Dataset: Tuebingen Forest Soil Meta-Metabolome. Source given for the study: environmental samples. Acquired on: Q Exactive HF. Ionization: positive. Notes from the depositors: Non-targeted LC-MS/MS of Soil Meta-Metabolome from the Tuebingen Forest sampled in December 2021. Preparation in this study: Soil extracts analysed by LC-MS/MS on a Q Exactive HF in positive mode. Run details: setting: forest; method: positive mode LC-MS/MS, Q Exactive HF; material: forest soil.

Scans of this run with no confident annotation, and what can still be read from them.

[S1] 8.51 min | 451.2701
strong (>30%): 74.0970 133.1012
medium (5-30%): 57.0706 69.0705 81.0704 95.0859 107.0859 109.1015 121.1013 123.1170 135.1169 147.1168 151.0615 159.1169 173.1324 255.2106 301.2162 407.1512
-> Fragments with one fitting formula: 151.0615 C6H7N4O+, 109.1015 C8H13+, 107.0859 C8H11+, 95.0859 C7H11+, 81.0704 C6H9+.

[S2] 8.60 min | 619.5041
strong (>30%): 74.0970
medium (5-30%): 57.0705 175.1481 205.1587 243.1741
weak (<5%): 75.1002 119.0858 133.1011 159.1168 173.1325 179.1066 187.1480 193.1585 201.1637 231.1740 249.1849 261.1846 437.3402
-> Tentative formulas, best first: C37H67N2O5+ 0.69. If C37H67N2O5+: peaks explained: 261.1846 C17H25O2+, 243.1741 C17H23O+, 205.1587 C14H21O+, 201.1637 C15H21+, 193.1585 C13H21O+, 187.1480 C14H19+, 179.1066 C11H15O2+, 175.1481 C13H19+, 74.0970 C4H12N+, 57.0705 C4H9+.

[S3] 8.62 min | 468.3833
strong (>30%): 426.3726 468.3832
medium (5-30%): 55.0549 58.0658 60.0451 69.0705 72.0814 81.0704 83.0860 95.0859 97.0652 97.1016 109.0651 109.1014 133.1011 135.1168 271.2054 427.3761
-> Best ion formula, uncertain: C31H50NO2+.
Fragment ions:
  468.3832 = C31H50NO2+ (precursor)
  426.3726 = C29H48NO+
  271.2054 = C19H27O+
  109.1014 = C8H13+
  109.0651 = C7H9O+
  97.1016 = C7H13+
  97.0652 = C6H9O+
  95.0859 = C7H11+
  83.0860 = C6H11+
  81.0704 = C6H9+
  72.0814 = C4H10N+
  69.0705 = C5H9+
  60.0451 = C2H6NO+
  58.0658 = C3H8N+
  55.0549 = C4H7+

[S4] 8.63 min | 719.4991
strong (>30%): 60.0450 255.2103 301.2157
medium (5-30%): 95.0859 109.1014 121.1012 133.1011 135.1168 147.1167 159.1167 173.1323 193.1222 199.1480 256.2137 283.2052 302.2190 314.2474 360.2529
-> Fragments with one fitting formula: 109.1014 C8H13+, 95.0859 C7H11+.

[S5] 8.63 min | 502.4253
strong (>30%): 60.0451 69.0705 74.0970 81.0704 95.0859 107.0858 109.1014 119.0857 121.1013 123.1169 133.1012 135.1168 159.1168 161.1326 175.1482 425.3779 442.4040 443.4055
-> Best ion formula, uncertain: C32H56NO3+. Likely class: Prenol lipids.
Fragment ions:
  442.4040 = C30H52NO+
  425.3779 = C30H49O+
  175.1482 = C13H19+
  119.0857 = C9H11+
  109.1014 = C8H13+
  107.0858 = C8H11+
  95.0859 = C7H11+
  81.0704 = C6H9+
  74.0970 = C4H12N+
  69.0705 = C5H9+
  60.0451 = C2H6NO+

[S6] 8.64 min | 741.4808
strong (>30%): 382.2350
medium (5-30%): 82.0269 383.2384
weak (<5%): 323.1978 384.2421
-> Tentative formulas, best first: C44H66N2NaO6+ 0.12.

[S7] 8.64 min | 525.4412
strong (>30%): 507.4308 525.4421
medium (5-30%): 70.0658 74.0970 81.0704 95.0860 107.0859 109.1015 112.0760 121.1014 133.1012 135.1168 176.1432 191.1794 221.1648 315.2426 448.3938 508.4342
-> Likely formula C34H56N2O2 ([M+H]+, ion C34H57N2O2+).
Fragment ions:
  525.4421 = C34H57N2O2+ (precursor)
  507.4308 = C34H55N2O+
  448.3938 = C32H50N+
  315.2426 = C20H31N2O+
  221.1648 = C13H21N2O+
  191.1794 = C14H23+
  176.1432 = C12H18N+
  112.0760 = C6H10NO+
  109.1015 = C8H13+
  107.0859 = C8H11+
  95.0860 = C7H11+
  81.0704 = C6H9+
  74.0970 = C4H12N+
  70.0658 = C4H8N+

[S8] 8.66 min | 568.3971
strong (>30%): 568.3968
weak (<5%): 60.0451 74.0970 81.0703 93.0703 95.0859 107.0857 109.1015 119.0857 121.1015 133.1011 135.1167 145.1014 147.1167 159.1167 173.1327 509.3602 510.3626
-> Best ion formula, uncertain: C33H55NNaO5+. This ion alone may not settle the call.
Fragment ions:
  568.3968 = C33H55NNaO5+ (precursor)
  509.3602 = C31H50NaO4+
  119.0857 = C9H11+
  109.1015 = C8H13+
  107.0857 = C8H11+
  95.0859 = C7H11+
  93.0703 = C7H9+
  81.0703 = C6H9+
  74.0970 = C4H12N+
  60.0451 = C2H6NO+

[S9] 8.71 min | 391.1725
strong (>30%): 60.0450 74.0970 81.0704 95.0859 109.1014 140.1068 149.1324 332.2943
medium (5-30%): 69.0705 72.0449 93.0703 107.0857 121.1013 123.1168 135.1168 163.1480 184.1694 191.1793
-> Fragments with one fitting formula: 163.1480 C12H19+, 140.1068 C8H14NO+, 109.1014 C8H13+, 107.0857 C8H11+, 95.0859 C7H11+, 93.0703 C7H9+, 81.0704 C6H9+, 74.0970 C4H12N+, 72.0449 C3H6NO+.

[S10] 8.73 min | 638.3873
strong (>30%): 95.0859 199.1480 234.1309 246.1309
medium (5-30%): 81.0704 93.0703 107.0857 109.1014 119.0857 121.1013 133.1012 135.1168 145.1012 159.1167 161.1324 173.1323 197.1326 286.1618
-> Fragments with one fitting formula: 119.0857 C9H11+, 109.1014 C8H13+, 107.0857 C8H11+, 95.0859 C7H11+, 93.0703 C7H9+, 81.0704 C6H9+.

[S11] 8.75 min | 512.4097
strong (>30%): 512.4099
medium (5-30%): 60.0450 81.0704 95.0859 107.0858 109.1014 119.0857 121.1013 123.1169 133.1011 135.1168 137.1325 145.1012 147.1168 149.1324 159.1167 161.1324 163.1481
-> Likely formula C33H53NO3 ([M+H]+, ion C33H54NO3+).
Fragment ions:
  512.4099 = C33H54NO3+ (precursor)
  163.1481 = C12H19+
  137.1325 = C10H17+
  119.0857 = C9H11+
  109.1014 = C8H13+
  107.0858 = C8H11+
  95.0859 = C7H11+
  81.0704 = C6H9+
  60.0450 = C2H6NO+

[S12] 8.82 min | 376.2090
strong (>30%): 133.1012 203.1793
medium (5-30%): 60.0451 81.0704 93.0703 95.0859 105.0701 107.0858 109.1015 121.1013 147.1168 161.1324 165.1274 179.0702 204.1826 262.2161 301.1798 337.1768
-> Fragments with one fitting formula: 165.1274 C11H17O+, 109.1015 C8H13+, 107.0858 C8H11+, 105.0701 C8H9+, 95.0859 C7H11+, 93.0703 C7H9+, 81.0704 C6H9+.

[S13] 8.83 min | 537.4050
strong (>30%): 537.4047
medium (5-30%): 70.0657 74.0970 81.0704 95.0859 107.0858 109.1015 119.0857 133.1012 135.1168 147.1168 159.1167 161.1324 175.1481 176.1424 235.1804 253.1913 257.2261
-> Best ion formula, uncertain: C34H53N2O3+.
Fragment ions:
  537.4047 = C34H53N2O3+ (precursor)
  257.2261 = C19H29+
  253.1913 = C14H25N2O2+
  235.1804 = C14H23N2O+
  175.1481 = C13H19+
  119.0857 = C9H11+
  109.1015 = C8H13+
  107.0858 = C8H11+
  95.0859 = C7H11+
  81.0704 = C6H9+
  74.0970 = C4H12N+
  70.0657 = C4H8N+

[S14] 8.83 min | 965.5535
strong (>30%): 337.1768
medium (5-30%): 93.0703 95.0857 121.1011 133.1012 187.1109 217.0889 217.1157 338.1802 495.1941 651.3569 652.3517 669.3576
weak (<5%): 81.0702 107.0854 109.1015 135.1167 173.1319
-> Fragments with one fitting formula: 95.0857 C7H11+, 93.0703 C7H9+.

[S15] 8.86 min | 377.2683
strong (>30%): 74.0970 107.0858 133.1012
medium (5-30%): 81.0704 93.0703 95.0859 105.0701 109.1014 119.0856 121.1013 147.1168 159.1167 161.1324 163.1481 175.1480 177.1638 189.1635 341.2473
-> Best ion formula, uncertain: C23H37O4+.
Fragment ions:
  341.2473 = C23H33O2+
  189.1635 = C14H21+
  177.1638 = C13H21+
  175.1480 = C13H19+
  163.1481 = C12H19+
  119.0856 = C9H11+
  109.1014 = C8H13+
  107.0858 = C8H11+
  105.0701 = C8H9+
  95.0859 = C7H11+
  93.0703 = C7H9+
  81.0704 = C6H9+
